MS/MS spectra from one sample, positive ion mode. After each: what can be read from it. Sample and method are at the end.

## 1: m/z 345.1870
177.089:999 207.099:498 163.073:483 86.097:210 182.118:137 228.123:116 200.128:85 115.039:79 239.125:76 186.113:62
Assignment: Low-mass fragments fit 115.039 C5H7O3+, 86.097 C5H12N+. Possible markers: 86.097 (leucine or isoleucine immonium). Retention time: 259 s.

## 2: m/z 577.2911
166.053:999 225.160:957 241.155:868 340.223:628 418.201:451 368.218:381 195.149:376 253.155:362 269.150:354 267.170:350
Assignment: Unassigned. Retention time: 260 s.

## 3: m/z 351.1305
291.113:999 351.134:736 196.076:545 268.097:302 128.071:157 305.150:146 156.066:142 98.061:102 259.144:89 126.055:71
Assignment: Low-mass fragments fit 156.066 C7H10NO3+, 128.071 C6H10NO2+, 126.055 C6H8NO2+, 98.061 C5H8NO+. Retention time: 261 s.

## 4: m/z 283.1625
138.055:999[C7H8NO2+ (C7H15NO2 lost)] 166.050:429[C8H8NO3+ (C6H15NO lost)] 124.040:352[C6H6NO2+ (C8H17NO2 lost)] 86.097:269[C5H12N+ (C9H11NO4 lost)] 138.091:165[C8H12NO+ (C6H11NO3 lost)] 132.102:156[C6H14NO2+ (C8H9NO2 lost)] 140.071:141[C7H10NO2+ (C7H13NO2 lost)] 152.034:141[C7H6NO3+ (C7H17NO lost)] 283.165:133[C14H23N2O4+ (precursor)] 166.123:96[C10H16NO+ (C4H7NO3 lost)]
Assignment: Ion C14H23N2O4+, likely [M+H]+ of C14H22N2O4; structure open. Retention time: 262 s.

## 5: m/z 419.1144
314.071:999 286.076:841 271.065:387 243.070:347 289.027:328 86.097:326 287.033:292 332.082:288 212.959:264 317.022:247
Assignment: Low-mass fragments fit 86.097 C5H12N+. Possible markers: 86.097 (leucine or isoleucine immonium). Retention time: 263 s.

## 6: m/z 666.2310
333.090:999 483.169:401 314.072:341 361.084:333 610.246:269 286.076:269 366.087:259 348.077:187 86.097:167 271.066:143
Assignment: Low-mass fragments fit 86.097 C5H12N+. Possible markers: 86.097 (leucine or isoleucine immonium). Retention time: 263 s.

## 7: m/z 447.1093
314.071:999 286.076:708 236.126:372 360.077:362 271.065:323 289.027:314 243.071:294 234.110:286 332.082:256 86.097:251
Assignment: Low-mass fragments fit 86.097 C5H12N+. Possible markers: 86.097 (leucine or isoleucine immonium). Retention time: 263 s.

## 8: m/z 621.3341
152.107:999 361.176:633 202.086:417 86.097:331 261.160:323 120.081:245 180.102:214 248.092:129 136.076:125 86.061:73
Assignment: Low-mass fragments fit 152.107 C9H14NO+, 136.076 C8H10NO+, 120.081 C8H10N+, 86.097 C5H12N+, 86.061 C4H8NO+. Possible markers: 120.081 (phenylalanine immonium), 86.097 (leucine or isoleucine immonium). Retention time: 263 s.

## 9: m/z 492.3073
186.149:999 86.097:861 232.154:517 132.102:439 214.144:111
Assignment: Formula candidates: C26H42N3O6+ (score 0.57, explains 100%); C24H47NO7P+ (score 0.09, explains 96%). Top candidate: [M+H]+ of C26H41N3O6. If C26H42N3O6+: fragment formulas: 232.154 C11H22NO4+, 214.144 C11H20NO3+, 186.149 C10H20NO2+, 132.102 C6H14NO2+, 86.097 C5H12N+. Retention time: 264 s.

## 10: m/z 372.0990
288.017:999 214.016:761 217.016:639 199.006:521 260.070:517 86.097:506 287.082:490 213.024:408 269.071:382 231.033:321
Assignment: Likely iron adduct ion: FeC14H24N2O6+. Retention time: 265 s.

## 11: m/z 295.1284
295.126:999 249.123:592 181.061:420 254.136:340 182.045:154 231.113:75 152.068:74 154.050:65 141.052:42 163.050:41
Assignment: Precursor loses CH2O2 to 249.123, CH2O2 + H2O to 231.113. Low-mass fragments fit 154.050 C7H8NO3+. Retention time: 266 s.

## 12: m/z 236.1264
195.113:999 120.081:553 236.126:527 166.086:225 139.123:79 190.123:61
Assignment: Best ion formula, uncertain: C11H19NNaO3+. Another ion of the same compound would help confirm this. Retention time: 267 s.

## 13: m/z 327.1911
168.102:999[C9H14NO2+ (C7H13NO3 lost)] 327.191:941[C16H27N2O5+ (precursor)] 280.818:864 86.097:581[C5H12N+] 196.097:523[C10H14NO3+ (C6H13NO2 lost)] 262.807:516 309.181:424[C16H25N2O4+ (H2O lost)] 281.186:423[C15H25N2O3+ (CH2O2 lost)] 267.113:404 303.834:380
Assignment: Ion C16H27N2O5+, likely [M+H]+ of C16H26N2O5; structure open. This scan alone may not settle the call. Retention time: 267 s.

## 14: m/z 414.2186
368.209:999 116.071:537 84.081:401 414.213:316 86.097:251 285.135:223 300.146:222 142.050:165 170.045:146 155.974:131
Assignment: Low-mass fragments fit 142.050 C6H8NO3+, 116.071 C5H10NO2+, 86.097 C5H12N+, 84.081 C5H10N+. Possible markers: 86.097 (leucine or isoleucine immonium), 84.081 (lysine or pipecolate immonium). Retention time: 268 s.

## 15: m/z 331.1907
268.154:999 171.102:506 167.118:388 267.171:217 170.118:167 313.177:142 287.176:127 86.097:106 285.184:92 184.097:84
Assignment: Low-mass fragments fit 171.102 C9H15O3+, 170.118 C9H16NO2+, 167.118 C9H15N2O+, 86.097 C5H12N+. Retention time: 268 s.

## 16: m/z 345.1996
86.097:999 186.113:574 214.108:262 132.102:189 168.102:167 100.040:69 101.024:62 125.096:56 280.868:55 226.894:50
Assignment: Low-mass fragments fit 132.102 C6H14NO2+, 125.096 C8H13O+, 101.024 C4H5O3+, 100.040 C4H6NO2+, 86.097 C5H12N+. Possible markers: 86.097 (leucine or isoleucine immonium). Retention time: 269 s.

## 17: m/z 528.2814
335.208:999[C17H27N4O3+ (C10H11NO3 lost)] 369.193:659[C20H25N4O3+ (C7H13NO3 lost)] 227.176:551[C12H23N2O2+] 173.060:534[C11H9O2+] 176.118:482[C10H14N3+] 528.287:432[C27H38N5O6+ (precursor)] 210.103:344[C13H12N3+] 86.097:330[C5H12N+] 342.182:217[C19H24N3O3+ (C8H14N2O3 lost)] 117.070:212[C9H9+]
Assignment: Ion C27H38N5O6+, likely [M+H]+ of C27H37N5O6; structure open. Retention time: 270 s.

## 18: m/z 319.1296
173.060:999[C11H9O2+ (C5H10N2O3 lost)] 117.070:398[C9H9+] 273.135:302 205.072:294 130.050:111[C5H8NO3+ (C11H11NO2 lost)] 206.056:101 112.076:89[C6H10NO+] 145.065:79[C10H9O+ (C6H10N2O4 lost)] 302.103:74[C16H16NO5+ (NH3 lost)] 126.092:66[C7H12NO+ (C9H7NO4 lost)]
Assignment: Best ion formula, uncertain: C16H19N2O5+. Another ion of the same compound would help confirm this. Retention time: 270 s.

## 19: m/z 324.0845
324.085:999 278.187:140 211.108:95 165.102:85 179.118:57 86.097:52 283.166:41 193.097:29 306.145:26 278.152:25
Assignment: The ion is C16H15NNaO5+. Another ion of the same compound would help confirm this. Retention time: 270 s.

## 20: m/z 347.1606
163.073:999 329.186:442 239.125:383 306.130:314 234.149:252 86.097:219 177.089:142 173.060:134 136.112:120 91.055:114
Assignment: Best ion formula, uncertain: C18H23N2O5+. This scan alone may not settle the call. Retention time: 270 s.

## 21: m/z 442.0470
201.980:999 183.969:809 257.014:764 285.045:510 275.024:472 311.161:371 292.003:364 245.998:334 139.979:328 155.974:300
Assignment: No annotation. Retention time: 271 s.

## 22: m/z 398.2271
150.055:999[C8H8NO2+] 239.139:779[C12H19N2O3+ (C7H13NO3 lost)] 168.066:648[C8H10NO3+] 140.071:580[C7H10NO2+] 221.129:535[C12H17N2O2+ (C7H15NO4 lost)] 249.124:423[C13H17N2O3+ (C6H15NO3 lost)] 86.097:327[C5H12N+] 398.232:286[C19H32N3O6+ (precursor)] 154.086:226[C8H12NO2+] 267.135:198[C13H19N2O4+ (C6H13NO2 lost)]
Assignment: Best ion formula, uncertain: C19H32N3O6+. Retention time: 276 s.

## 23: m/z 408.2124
408.211:999[C18H31N3NaO6+ (precursor)] 251.137:157[C11H20N2NaO3+ (C7H11NO3 lost)] 279.132:131[C12H20N2NaO4+ (C6H11NO2 lost)] 298.996:92 295.128:78[C12H20N2NaO5+ (C6H11NO lost)] 120.081:72[C8H10N+] 390.202:68 116.071:64[C5H10NO2+] 152.068:64[C6H11NNaO2+] 261.160:61[C15H21N2O2+ (C3H10NNaO4 lost)]
Assignment: Ion C18H31N3NaO6+, likely [M+Na]+ of C18H31N3O6; structure open. Another ion of the same compound would help confirm this. Retention time: 277 s.

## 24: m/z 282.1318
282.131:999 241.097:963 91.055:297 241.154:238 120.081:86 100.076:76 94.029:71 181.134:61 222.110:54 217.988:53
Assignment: The ion is C12H21NNaO5+. Another ion of the same compound would help confirm this. Retention time: 278 s.

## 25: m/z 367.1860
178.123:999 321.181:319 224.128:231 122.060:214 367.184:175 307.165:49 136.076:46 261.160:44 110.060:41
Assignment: Precursor loses CH2O2 to 321.181. Formula candidates: C18H27N2O6+ (score 0.82, explains 85%). Top candidate: [M+H]+ of C18H26N2O6. If C18H27N2O6+: assigned ions: 321.181 C17H25N2O4+, 307.165 C16H23N2O4+, 261.160 C15H21N2O2+, 224.128 C12H18NO3+, 178.123 C11H16NO+, 136.076 C8H10NO+, 122.060 C7H8NO+, 110.060 C6H8NO+. Retention time: 278 s.

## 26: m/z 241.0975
241.097:999[C14H13N2O2+ (precursor)] 91.055:619[C7H7+ (C7H6N2O2 lost)] 120.081:186[C8H10N+ (C6H3NO2 lost)] 100.076:162 94.029:158[C5H4NO+ (C9H9NO lost)] 181.133:97 150.042:97[C7H6N2O2+•] 146.060:83[C9H8NO+ (C5H5NO lost)] 170.096:76[C12H12N+ (C2HNO2 lost)] 209.129:39
Assignment: Ion C14H13N2O2+, likely [M+H]+ of C14H12N2O2; structure open. Retention time: 279 s.
Ranked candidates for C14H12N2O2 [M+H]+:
  3-benzyl-2,3-dihydropyrrolo[1,2-a]pyrazine-1,4-dione, O=C1NC(Cc2ccccc2)C(=O)n2cccc21 (in silico), p=11%
  other, p=89%

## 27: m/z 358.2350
86.097:999[C5H12N+] 146.118:171[C7H16NO2+] 213.123:146[C10H17N2O3+ (C7H15NO2 lost)] 185.129:106[C9H17N2O2+ (C8H15NO3 lost)] 341.207:68[C17H29N2O5+ (NH3 lost)] 100.040:55[C4H6NO2+] 168.102:45[C9H14NO2+ (C8H18N2O3 lost)]
Assignment: Best ion formula, uncertain: C17H32N3O5+. Retention time: 279 s.

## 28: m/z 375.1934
166.123:999[C10H16NO+] 110.060:229[C6H8NO+] 216.102:189[C13H14NO2+ (C7H13NO3 lost)] 194.118:184[C11H16NO2+ (C9H11NO3 lost)] 169.086:115[C9H13O3+] 207.113:80[C11H15N2O2+ (C9H12O3 lost)] 375.192:73[C20H27N2O5+ (precursor)] 162.022:50 86.097:49[C5H12N+] 98.061:46[C5H8NO+]
Assignment: Ion C20H27N2O5+, likely [M+H]+ of C20H26N2O5; structure open. Retention time: 279 s.

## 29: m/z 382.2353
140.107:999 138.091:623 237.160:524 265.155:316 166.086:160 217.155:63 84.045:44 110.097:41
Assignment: Low-mass fragments fit 140.107 C8H14NO+, 138.091 C8H12NO+. Formula candidates: C19H32N3O5+ (score 0.19, explains 98%). Retention time: 280 s.

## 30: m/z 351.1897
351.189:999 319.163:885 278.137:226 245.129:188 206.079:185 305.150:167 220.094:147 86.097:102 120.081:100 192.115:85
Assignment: Precursor loses CH4O to 319.163. Low-mass fragments fit 120.081 C8H10N+, 86.097 C5H12N+. Formula candidates: C16H28N2NaO5+ (score 0.21, explains 83%). Retention time: 281 s.

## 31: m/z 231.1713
86.097:999[C5H12N+ (C6H11NO3 lost)] 86.061:188[C4H8NO+ (C7H15NO2 lost)] 199.108:144 231.171:110[C11H23N2O3+ (precursor)] 132.102:87[C6H14NO2+ (C5H9NO lost)] 185.165:53[C10H21N2O+ (CH2O2 lost)] 171.113:50[C8H15N2O2+ (C3H8O lost)]
Assignment: Tentatively H-Ile-Val-OH, CCC(C)C(N)C(=O)NC(C(=O)O)C(C)C or a related isomer (C11H22N2O3, [M+H]+). Retention time: 281 s.
Ranked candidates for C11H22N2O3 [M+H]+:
  H-Ile-Val-OH, CCC(C)C(N)C(=O)NC(C(=O)O)C(C)C, p=25%
  Leucylvaline, CC(C)CC(N)C(=O)NC(C(=O)O)C(C)C, p=6%
  other, p=69%

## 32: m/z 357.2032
184.097:999[C9H14NO3+ (C8H15NO3 lost)] 212.092:752[C10H14NO4+ (C7H15NO2 lost)] 115.039:677[C5H7O3+] 325.176:325[C16H25N2O5+ (CH4O lost)] 124.076:83[C7H10NO+] 152.071:69[C8H10NO2+]
Assignment: Ion C17H29N2O6+, likely [M+H]+ of C17H28N2O6; structure open. Retention time: 283 s.

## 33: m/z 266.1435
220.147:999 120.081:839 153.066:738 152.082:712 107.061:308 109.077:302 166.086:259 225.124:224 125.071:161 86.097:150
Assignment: Low-mass fragments fit 120.081 C8H10N+, 109.077 C6H9N2+, 107.061 C6H7N2+, 86.097 C5H12N+. Possible markers: 120.081 (phenylalanine immonium). Retention time: 284 s.

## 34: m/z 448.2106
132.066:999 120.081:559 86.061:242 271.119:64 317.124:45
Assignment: Low-mass fragments fit 132.066 C5H10NO3+, 120.081 C8H10N+, 86.061 C4H8NO+. Possible markers: 120.081 (phenylalanine immonium). Retention time: 285 s.

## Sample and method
Organism or sample type: Alteromonas
Acquired on: Q Exactive
Sample: genotype: wild type; method: native ESI with post-column iron addition; extract: PPL SPE, acidified to pH 2; medium: iron-supplemented medium
Project: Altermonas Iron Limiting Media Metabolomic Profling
